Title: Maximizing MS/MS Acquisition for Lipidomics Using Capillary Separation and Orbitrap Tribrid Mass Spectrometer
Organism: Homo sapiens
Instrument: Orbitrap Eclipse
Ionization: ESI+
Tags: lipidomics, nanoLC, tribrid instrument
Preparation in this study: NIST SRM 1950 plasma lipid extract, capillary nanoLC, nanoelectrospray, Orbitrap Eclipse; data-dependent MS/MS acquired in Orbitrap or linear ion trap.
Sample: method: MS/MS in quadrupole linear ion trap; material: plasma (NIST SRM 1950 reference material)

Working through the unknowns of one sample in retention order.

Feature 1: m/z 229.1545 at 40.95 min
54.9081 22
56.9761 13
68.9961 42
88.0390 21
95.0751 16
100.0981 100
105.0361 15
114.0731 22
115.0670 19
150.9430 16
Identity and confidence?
Best ion formula, uncertain: C11H21N2O3+. This scan alone may not settle the call.

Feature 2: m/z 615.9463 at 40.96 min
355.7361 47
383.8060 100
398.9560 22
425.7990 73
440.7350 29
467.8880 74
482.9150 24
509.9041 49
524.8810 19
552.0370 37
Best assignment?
Likely inorganic or metal-containing ion.

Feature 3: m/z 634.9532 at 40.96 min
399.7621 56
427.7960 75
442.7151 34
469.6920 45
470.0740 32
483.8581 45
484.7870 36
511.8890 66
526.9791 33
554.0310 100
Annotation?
Likely inorganic or metal-containing ion.

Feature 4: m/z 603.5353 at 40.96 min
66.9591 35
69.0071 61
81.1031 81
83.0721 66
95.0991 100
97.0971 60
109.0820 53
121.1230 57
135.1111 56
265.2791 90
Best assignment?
Best ion formula, uncertain: C39H71O4+. Some main peaks are unassigned, so the spectrum may be mixed.

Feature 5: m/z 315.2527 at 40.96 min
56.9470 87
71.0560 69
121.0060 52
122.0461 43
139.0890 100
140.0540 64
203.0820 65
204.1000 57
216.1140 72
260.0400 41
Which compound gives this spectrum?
Best ion formula, uncertain: C18H35O4+. This scan alone may not settle the call. Some main peaks are unassigned, so the spectrum may be mixed.

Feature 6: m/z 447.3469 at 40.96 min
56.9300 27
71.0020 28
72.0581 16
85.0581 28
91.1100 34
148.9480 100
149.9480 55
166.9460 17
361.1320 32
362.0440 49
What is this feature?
Best ion formula, uncertain: C28H47O4+. Some main peaks are unassigned, so the spectrum may be mixed.

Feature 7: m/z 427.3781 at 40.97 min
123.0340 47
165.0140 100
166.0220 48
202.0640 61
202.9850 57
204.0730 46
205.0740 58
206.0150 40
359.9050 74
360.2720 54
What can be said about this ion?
Ion formula C26H51O4+; adduct and structure open. This scan alone may not settle the call. Some main peaks are unassigned, so the spectrum may be mixed.

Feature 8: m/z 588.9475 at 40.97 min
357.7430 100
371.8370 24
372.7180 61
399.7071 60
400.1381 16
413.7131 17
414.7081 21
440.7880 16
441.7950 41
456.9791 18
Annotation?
Likely inorganic or metal-containing ion.

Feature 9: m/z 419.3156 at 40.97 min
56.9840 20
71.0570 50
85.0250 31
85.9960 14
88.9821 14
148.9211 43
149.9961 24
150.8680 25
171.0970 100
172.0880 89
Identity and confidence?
Best ion formula, uncertain: C26H43O4+. Some main peaks are unassigned, so the spectrum may be mixed.

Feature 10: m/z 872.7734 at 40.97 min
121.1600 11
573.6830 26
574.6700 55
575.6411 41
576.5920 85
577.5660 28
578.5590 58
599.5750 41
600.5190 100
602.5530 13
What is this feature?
Best ion formula, uncertain: C55H102NO6+. This scan alone may not settle the call.

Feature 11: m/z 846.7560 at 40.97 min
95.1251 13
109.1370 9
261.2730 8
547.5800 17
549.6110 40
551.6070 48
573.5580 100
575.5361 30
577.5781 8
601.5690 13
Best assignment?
Best ion formula, uncertain: C53H100NO6+.
Annotated peaks: 575.5361: C38H71O3+; 573.5580: C39H73O2+; 547.5800: C38H75O+

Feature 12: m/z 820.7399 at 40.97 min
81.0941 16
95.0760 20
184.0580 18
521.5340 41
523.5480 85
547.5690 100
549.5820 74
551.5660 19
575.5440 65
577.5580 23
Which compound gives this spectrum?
Best ion formula, uncertain: C51H98NO6+.

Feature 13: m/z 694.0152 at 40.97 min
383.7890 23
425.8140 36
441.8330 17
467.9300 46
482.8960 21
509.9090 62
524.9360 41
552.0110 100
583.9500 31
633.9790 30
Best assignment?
Likely inorganic or metal-containing ion.

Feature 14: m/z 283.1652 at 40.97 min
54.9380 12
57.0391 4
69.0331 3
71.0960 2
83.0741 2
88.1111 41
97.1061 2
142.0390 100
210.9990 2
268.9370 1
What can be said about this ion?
Best ion formula, uncertain: C14H23N2O4+. This scan alone may not settle the call. Some main peaks are unassigned, so the spectrum may be mixed.

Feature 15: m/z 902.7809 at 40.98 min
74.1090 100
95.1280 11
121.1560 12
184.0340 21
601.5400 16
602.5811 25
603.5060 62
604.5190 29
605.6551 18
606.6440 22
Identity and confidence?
Best ion formula, uncertain: C56H104NO7+. Another ion of the same compound would help confirm this.

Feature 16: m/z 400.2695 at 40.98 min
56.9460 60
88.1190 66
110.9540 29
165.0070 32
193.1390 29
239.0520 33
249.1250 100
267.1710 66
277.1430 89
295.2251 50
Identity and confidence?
Best ion formula, uncertain: C21H38NO6+. This scan alone may not settle the call. Some main peaks are unassigned, so the spectrum may be mixed.

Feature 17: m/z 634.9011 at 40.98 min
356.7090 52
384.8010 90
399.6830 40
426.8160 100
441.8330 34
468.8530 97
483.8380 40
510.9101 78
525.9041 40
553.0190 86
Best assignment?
Likely inorganic or metal-containing ion.

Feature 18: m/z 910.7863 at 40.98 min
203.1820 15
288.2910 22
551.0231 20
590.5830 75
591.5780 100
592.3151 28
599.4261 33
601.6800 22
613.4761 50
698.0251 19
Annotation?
Best ion formula, uncertain: C58H104NO6+.

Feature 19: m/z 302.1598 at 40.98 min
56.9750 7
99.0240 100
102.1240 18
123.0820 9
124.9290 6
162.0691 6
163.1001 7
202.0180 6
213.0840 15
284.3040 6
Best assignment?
Ion formula C14H24NO6+; adduct and structure open. This scan alone may not settle the call.

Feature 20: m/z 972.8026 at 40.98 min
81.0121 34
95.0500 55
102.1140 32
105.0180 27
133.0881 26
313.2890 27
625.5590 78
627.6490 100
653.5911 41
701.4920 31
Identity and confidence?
Best ion formula, uncertain: C63H106NO6+.

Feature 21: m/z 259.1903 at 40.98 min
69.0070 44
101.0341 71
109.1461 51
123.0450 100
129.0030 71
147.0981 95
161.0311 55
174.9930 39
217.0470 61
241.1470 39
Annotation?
No formula scored well. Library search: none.

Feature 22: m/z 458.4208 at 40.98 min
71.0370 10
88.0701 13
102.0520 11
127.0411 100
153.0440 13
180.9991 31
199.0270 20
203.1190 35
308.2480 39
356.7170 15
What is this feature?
Best ion formula, uncertain: C27H56NO4+.

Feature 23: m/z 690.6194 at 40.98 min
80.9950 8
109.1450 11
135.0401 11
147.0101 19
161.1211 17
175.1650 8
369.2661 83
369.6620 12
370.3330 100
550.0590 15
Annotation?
Ion formula C47H80NO2+; adduct and structure open. This scan alone may not settle the call. Some main peaks are unassigned, so the spectrum may be mixed.

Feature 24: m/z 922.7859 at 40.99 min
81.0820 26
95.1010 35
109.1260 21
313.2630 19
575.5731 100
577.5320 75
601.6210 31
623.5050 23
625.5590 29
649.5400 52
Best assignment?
C59H104NO6+; most likely C59H100O6 as [M+NH4]+. No structure assigned.

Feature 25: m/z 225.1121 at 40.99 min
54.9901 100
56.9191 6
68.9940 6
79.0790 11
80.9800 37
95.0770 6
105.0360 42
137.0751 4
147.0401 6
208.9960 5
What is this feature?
Ion formula C12H17O4+; adduct and structure open. This scan alone may not settle the call.

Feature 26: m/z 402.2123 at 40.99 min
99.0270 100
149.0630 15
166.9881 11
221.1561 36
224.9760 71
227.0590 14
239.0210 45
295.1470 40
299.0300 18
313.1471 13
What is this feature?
Likely siloxane background ion. This scan alone may not settle the call.

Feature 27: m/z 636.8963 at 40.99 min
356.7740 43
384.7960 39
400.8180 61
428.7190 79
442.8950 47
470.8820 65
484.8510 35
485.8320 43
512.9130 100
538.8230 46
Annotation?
Likely inorganic or metal-containing ion.

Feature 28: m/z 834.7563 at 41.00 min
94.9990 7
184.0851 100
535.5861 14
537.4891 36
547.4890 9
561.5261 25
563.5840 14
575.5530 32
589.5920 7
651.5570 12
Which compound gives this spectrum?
Best ion formula, uncertain: C52H100NO6+. This scan alone may not settle the call.

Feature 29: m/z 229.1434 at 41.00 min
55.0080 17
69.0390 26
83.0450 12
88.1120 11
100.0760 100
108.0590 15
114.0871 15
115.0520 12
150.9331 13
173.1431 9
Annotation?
Best ion formula, uncertain: C12H21O4+. Another ion of the same compound would help confirm this. Some main peaks are unassigned, so the spectrum may be mixed.

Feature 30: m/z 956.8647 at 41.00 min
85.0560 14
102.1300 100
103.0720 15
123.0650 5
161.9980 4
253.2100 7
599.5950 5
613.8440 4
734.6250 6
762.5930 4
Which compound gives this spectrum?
Best ion formula, uncertain: C61H114NO6+. Some main peaks are unassigned, so the spectrum may be mixed.

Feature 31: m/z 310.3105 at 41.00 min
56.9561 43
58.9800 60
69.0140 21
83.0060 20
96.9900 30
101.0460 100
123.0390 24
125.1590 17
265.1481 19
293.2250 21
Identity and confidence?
Best ion formula, uncertain: C20H40NO+. Some main peaks are unassigned, so the spectrum may be mixed.

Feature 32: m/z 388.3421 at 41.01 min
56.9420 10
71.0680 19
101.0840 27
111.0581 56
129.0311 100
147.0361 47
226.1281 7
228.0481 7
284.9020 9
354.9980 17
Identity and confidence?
Best ion formula, uncertain: C22H46NO4+. Some main peaks are unassigned, so the spectrum may be mixed.

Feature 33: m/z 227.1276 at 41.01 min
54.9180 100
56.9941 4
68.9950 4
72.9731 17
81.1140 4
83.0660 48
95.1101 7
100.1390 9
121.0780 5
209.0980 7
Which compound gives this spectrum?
Ion formula C12H19O4+; adduct and structure open. This scan alone may not settle the call. Some main peaks are unassigned, so the spectrum may be mixed.

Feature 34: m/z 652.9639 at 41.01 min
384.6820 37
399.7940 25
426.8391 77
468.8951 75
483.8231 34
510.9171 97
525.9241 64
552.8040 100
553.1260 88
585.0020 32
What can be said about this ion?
Likely inorganic or metal-containing ion.
